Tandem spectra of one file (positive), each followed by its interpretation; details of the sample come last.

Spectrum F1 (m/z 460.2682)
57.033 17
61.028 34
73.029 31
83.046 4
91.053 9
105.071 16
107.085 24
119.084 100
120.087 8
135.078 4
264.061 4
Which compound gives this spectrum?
Ion formula C26H38NO6+; adduct and structure open. Retention 17.4 min.

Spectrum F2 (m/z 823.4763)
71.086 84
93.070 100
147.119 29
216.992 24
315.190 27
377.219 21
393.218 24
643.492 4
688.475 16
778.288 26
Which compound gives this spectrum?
Small ions: 93.070 C7H9+, 71.086 C5H11+. No formula scored well. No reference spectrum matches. Retention 17.4 min.

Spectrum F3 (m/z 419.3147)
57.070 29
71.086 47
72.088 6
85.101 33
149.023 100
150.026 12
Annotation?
Ranked ion formulas (unconfirmed): C26H43O4+ (score 0.72, explains 72%). Under C26H43O4+: main product ions: 149.023 C8H5O3+, 85.101 C6H13+, 71.086 C5H11+, 57.070 C4H9+. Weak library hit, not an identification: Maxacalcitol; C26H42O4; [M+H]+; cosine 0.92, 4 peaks. Retention 17.4 min.

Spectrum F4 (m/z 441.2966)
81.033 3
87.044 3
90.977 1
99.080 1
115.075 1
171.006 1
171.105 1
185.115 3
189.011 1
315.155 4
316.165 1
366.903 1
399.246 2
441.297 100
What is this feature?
Likely formula C26H42O4 ([M+Na]+, ion C26H42NaO4+). Retention 17.4 min.
Ranked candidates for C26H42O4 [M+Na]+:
  Diisononyl phthalate, CC(C)CCCCCCOC(=O)c1ccccc1C(=O)OCCCCCCC(C)C 0.30
  Bis(3,5,5-trimethylhexyl) phthalate, CC(CCOC(=O)c1ccccc1C(=O)OCCC(C)CC(C)(C)C)CC(C)(C)C 0.05
  something else 0.65
Fragment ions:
  441.297 precursor
  316.165 C17H25NaO4+•
  315.155 C17H24NaO4+ (C9H18 lost)
  185.115 C8H18NaO3+
  115.075 C6H11O2+
  99.080 C6H11O+
  87.044 C4H7O2+
  81.033 C5H5O+

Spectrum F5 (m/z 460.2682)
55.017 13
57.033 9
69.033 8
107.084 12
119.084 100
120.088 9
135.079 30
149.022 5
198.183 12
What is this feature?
Tentative composition C26H38NO6+. This scan alone may not settle the call. Retention 17.4 min.

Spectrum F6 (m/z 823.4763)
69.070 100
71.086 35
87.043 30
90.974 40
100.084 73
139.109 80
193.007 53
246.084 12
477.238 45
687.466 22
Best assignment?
Small ions: 87.043 C4H7O2+, 71.086 C5H11+, 69.070 C5H9+. No formula scored well. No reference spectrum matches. Retention 17.4 min.

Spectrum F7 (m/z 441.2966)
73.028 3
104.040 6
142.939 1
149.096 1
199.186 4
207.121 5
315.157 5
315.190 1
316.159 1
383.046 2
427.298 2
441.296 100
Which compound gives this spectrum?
Tentative composition C26H42NaO4+. Retention 17.4 min.

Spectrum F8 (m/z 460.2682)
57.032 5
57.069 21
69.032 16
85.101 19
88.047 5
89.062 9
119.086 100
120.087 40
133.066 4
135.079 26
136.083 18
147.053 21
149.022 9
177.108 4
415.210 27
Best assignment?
Tentative composition C26H38NO6+. This scan alone may not settle the call. Retention 17.4 min.
Fragment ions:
  415.210 C24H31O6+ (C2H7N lost)
  135.079 C9H11O+
  133.066 C9H9O+
  119.086 C9H11+
  85.101 C6H13+
  69.032 C4H5O+

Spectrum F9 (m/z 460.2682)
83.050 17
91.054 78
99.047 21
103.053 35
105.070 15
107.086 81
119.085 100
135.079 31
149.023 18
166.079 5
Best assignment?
Tentative composition C26H38NO6+. This scan alone may not settle the call. Retention 17.4 min.
Fragment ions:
  149.023 C8H5O3+
  135.079 C9H11O+
  119.085 C9H11+
  107.086 C8H11+
  105.070 C8H9+
  91.054 C7H7+
  83.050 C5H7O+

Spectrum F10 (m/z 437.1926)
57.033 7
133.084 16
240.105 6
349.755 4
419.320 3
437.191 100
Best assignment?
Tentative composition C24H30NaO6+. This scan alone may not settle the call. Retention 17.4 min.

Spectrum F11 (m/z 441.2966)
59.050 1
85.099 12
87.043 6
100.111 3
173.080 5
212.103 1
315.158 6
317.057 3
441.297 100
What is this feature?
Tentative composition C26H42NaO4+. Retention 17.5 min.
Ranked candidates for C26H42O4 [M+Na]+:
  Diisononyl phthalate, CC(C)CCCCCCOC(=O)c1ccccc1C(=O)OCCCCCCC(C)C 0.29
  bis(2-ethylheptyl) benzene-1,2-dicarboxylate, CCCCCC(CC)COC(=O)c1ccccc1C(=O)OCC(CC)CCCCC 0.05
  something else 0.66
Fragment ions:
  441.297 precursor
  315.158 C17H24NaO4+ (C9H18 lost)
  173.080 C8H13O4+
  87.043 C4H7O2+
  59.050 C3H7O+

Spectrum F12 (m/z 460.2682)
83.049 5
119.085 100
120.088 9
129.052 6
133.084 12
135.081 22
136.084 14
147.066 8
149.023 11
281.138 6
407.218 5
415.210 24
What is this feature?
Tentative composition C26H38NO6+. This scan alone may not settle the call. Retention 17.5 min.
Fragment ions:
  415.210 C24H31O6+ (C2H7N lost)
  281.138 C15H21O5+ (C11H17NO lost)
  149.023 C8H5O3+
  147.066 C6H11O4+
  135.081 C9H11O+
  119.085 C9H11+
  83.049 C5H7O+

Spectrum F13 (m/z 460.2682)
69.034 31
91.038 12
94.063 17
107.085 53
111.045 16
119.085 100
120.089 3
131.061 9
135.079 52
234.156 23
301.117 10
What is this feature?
Tentative composition C26H38NO6+. This scan alone may not settle the call. Retention 17.5 min.
Fragment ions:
  119.085 C9H11+
  107.085 C8H11+
  69.034 C4H5O+

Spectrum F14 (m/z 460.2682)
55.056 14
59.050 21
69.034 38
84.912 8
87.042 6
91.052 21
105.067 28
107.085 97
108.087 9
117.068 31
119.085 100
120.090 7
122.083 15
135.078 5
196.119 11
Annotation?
Tentative composition C26H38NO6+. This scan alone may not settle the call. Retention 17.5 min.
Fragment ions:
  196.119 C7H18NO5+
  119.085 C9H11+
  107.085 C8H11+
  69.034 C4H5O+

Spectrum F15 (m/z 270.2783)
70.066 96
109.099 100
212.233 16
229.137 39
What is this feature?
Ion formula C17H36NO+; adduct and structure open. Much of the strong signal is not assigned to this ion. Retention 17.5 min.

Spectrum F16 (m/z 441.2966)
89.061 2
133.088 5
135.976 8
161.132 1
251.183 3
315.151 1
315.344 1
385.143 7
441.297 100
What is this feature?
Tentative composition C26H42NaO4+. This scan alone may not settle the call. Retention 17.5 min.

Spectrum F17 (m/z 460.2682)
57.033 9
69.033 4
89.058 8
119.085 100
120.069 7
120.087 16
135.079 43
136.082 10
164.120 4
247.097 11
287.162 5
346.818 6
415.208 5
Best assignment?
Tentative composition C26H38NO6+. This scan alone may not settle the call. Retention 17.5 min.
Fragment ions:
  415.208 C24H31O6+ (C2H7N lost)
  287.162 C18H23O3+ (C8H15NO3 lost)
  247.097 C14H15O4+
  119.085 C9H11+
  69.033 C4H5O+
  57.033 C3H5O+

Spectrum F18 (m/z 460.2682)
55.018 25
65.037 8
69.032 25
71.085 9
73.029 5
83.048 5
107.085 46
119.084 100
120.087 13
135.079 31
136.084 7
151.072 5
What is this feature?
Tentative composition C26H38NO6+. This scan alone may not settle the call. Retention 17.5 min.

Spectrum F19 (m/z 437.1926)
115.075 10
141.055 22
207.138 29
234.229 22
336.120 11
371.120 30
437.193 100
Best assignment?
Tentative composition C24H30NaO6+. This scan alone may not settle the call. Retention 17.5 min.

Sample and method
Organism: Tolypocladium inflatum
Mass spectrometer: 6545 Q-TOF LC/MS
Preparation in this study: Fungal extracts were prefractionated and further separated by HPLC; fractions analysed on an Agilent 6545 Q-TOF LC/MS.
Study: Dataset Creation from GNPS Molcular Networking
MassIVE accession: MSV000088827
